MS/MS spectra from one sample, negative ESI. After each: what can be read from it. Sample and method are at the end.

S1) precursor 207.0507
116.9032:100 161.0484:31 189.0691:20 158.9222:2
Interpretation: Ion formula probably C7H11O7-. Much of the strong signal is not assigned to this ion. The spectrum may be mixed. RT 737 s. Collision energy 35.

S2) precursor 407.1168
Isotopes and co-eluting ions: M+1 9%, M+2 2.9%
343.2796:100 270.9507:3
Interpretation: Ion formula probably C20H23O7S-. This scan alone may not settle the call. Much of the strong signal is not assigned to this ion. RT 747 s. Collision energy 35.

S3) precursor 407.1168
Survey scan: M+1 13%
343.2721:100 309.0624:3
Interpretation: Ion formula probably C20H23O7S-. This scan alone may not settle the call. Much of the strong signal is not assigned to this ion. RT 749 s. Collision energy 35.

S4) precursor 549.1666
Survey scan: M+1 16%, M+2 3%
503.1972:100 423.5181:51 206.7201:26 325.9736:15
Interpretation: Ion formula probably C19H33O18-. This scan alone may not settle the call. Much of the strong signal is not assigned to this ion. RT 768 s. Collision energy 35.

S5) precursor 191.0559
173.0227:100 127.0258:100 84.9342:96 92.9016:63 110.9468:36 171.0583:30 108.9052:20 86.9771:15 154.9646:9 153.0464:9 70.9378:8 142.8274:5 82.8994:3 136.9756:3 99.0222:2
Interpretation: Ion formula probably C7H11O6-. Much of the strong signal is not assigned to this ion. The spectrum may be mixed. RT 794 s. Collision energy 35.

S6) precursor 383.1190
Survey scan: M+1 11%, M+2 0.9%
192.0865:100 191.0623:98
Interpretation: Ion formula probably C14H23O12-. Another ion of the same compound would help confirm this. Much of the strong signal is not assigned to this ion. RT 801 s. Collision energy 35.

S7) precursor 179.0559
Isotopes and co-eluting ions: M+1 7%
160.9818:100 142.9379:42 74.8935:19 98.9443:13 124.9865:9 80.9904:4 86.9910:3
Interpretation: Ion formula probably C6H11O6-. Much of the strong signal is not assigned to this ion. RT 817 s. Collision energy 35.

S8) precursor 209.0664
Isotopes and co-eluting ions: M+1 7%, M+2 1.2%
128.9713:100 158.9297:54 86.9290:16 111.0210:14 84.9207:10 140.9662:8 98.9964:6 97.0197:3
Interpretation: Ion formula probably C7H13O7-. This scan alone may not settle the call. Much of the strong signal is not assigned to this ion. RT 827 s. Collision energy 35.

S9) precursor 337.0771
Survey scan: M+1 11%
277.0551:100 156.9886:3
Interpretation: Ion formula probably C12H17O11-. This scan alone may not settle the call. RT 833 s. Collision energy 35.

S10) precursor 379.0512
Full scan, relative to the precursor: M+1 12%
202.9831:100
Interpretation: Reads as inorganic or metal-containing ion. RT 852 s. Collision energy 35.

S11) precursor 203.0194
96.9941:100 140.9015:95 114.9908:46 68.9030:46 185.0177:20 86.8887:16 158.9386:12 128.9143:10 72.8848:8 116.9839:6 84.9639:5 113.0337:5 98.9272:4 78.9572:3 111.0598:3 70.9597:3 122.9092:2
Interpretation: Reads as inorganic or metal-containing ion. The spectrum may be mixed. RT 854 s. Collision energy 35.

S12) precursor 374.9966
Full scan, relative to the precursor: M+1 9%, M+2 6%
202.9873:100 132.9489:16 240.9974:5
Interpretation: Reads as inorganic or metal-containing ion. RT 855 s. Collision energy 35.

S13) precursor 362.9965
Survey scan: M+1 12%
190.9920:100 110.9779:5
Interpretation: Reads as inorganic or metal-containing ion. This scan alone may not settle the call. RT 884 s. Collision energy 35.

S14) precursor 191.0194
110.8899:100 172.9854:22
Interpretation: Ion formula probably C6H7O7-. Much of the strong signal is not assigned to this ion. The spectrum may be mixed. RT 885 s. Collision energy 35.

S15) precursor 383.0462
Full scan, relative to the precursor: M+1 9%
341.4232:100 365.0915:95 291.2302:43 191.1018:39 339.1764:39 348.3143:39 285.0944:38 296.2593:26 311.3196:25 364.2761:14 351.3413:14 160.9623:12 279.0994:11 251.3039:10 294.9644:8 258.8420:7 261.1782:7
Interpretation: Ion formula probably C12H15O14-. Another ion of the same compound would help confirm this. Much of the strong signal is not assigned to this ion. RT 894 s. Collision energy 35.

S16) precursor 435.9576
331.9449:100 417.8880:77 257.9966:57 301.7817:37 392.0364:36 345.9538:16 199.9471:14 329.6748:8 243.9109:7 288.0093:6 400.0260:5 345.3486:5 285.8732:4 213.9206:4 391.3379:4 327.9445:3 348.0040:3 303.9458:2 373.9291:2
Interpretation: Reads as inorganic or metal-containing ion. RT 898 s. Collision energy 35.

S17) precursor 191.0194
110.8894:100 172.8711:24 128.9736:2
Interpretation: Reads as inorganic or metal-containing ion. This scan alone may not settle the call. The spectrum may be mixed. RT 905 s. Collision energy 35.

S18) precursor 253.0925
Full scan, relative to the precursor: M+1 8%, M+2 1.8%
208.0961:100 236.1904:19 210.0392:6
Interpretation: Ion formula probably C9H17O8-. RT 906 s. Collision energy 35.

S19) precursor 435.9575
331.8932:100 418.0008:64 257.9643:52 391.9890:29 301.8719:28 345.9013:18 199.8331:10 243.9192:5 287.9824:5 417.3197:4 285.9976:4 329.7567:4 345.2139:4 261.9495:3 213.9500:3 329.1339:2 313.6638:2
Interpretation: Reads as inorganic or metal-containing ion. RT 924 s. Collision energy 35.

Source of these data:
Listed for the study as a whole: Petroselinum crispum, blank sample
MS platform: LTQ-FT (Thermo Fisher Scientific)
Run details: tissue: shoot; organism: Petroselinum crispum; cultivar: Paramount; treatment: cultivation shelf grown, 15N labeled
Dataset: LC-MS analysis of parsley
